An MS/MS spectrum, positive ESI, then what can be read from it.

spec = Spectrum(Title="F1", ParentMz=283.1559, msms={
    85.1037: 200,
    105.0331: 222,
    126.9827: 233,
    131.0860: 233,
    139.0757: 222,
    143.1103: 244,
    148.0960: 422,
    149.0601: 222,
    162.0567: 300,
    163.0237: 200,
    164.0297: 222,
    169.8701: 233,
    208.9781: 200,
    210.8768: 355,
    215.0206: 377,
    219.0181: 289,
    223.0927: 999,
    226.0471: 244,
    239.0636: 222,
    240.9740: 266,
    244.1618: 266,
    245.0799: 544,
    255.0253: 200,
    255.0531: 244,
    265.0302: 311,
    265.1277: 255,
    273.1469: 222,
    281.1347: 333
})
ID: Low-mass fragments fit 139.0757 C8H11O2+, 131.0860 C10H11+, 105.0331 C7H5O+. Commonly read as 105.0331 (benzoyl), though other structures fit. Retention time: 1.5 min.

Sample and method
Organism: Homo sapiens
Mass spectrometer: maXis
Study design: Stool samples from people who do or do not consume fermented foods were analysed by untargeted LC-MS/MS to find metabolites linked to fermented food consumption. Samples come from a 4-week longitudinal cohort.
Material: feces
Dataset: Danone fermentation study
